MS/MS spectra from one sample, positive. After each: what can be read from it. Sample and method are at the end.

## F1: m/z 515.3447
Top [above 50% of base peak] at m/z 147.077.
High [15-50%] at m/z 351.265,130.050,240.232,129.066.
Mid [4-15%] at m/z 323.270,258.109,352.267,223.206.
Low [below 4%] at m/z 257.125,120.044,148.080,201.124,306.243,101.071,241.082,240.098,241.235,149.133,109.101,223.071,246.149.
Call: Likely formula C25H46N4O7 ([M+H]+, ion C25H47N4O7+). Class: Carboxylic acids and derivatives. Confidence 0.80. RT 4.7 min.

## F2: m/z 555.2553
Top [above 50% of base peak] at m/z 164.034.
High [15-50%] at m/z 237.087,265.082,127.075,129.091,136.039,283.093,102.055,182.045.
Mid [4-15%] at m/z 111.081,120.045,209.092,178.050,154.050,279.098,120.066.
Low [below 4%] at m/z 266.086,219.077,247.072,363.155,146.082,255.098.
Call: Assigned ions: 265.082 C12H13N2O5+, 237.087 C11H13N2O4+, 164.034 C8H6NO3+, 127.075 C7H11O2+. Ion formula probably C26H39N2O11+. Confidence 0.77. RT 4.7 min.

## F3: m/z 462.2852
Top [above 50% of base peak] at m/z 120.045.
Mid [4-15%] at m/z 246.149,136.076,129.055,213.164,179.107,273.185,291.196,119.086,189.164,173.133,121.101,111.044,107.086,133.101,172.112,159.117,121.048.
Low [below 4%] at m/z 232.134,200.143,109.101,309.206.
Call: Likely formula C26H39NO6 ([M+H]+, ion C26H40NO6+). Confidence 0.81. RT 4.9 min.

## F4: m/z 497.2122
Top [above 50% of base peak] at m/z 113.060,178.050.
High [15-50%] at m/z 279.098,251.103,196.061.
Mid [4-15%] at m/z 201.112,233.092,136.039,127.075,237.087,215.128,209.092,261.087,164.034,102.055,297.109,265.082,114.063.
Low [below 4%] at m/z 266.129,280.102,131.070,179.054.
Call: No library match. Candidate ion formulas, none certain: C23H33N2O10+ 0.21. Low-mass fragments fit 127.075 C7H11O2+, 113.060 C6H9O2+, 102.055 C4H8NO2+. RT 5.0 min.

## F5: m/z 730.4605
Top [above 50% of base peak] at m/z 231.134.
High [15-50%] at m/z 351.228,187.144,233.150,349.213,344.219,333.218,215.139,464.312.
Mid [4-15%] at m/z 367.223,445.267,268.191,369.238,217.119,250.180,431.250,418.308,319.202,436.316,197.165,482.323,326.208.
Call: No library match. No confident formula. RT 5.1 min.

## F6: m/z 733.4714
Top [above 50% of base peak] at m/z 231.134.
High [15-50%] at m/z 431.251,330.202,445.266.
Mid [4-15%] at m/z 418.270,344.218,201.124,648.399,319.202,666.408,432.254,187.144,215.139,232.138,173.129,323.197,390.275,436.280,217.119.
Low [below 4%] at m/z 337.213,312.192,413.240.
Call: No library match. No confident formula. RT 5.2 min.

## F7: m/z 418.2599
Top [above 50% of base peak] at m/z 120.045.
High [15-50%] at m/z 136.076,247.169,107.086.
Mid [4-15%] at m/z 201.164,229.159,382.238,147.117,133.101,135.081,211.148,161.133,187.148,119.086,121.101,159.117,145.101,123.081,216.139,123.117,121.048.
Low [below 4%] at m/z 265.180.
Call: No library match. Candidate ion formulas, none certain: C24H36NO5+ 0.52. Low-mass fragments fit 147.117 C11H15+, 136.076 C8H10NO+, 107.086 C8H11+. RT 5.2 min.

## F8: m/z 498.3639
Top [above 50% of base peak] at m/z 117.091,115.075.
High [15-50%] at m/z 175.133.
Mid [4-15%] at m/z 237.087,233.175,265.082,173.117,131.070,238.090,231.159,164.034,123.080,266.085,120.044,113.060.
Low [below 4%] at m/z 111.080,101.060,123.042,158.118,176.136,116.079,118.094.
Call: Likely formula C24H48O9 ([M+NH4]+, ion C24H52NO9+). Confidence 0.87. RT 5.2 min.

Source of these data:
Species: Streptomyces sp.
Mass spectrometer: Q Exactive
Study design: Culture extracts of about 100 Streptomyces strains grown on ISP-2 agar medium were profiled by untargeted LC-MS/MS to expand public MS/MS data on actinomycete natural products. The design is a survey of many strains, with no treatment comparison.
Sample metadata: medium: ISP-2 agar; material: culture extract; extract: methanol; method: C18 reversed phase, positive mode DDA, Q Exactive; time: 14 days
Dataset: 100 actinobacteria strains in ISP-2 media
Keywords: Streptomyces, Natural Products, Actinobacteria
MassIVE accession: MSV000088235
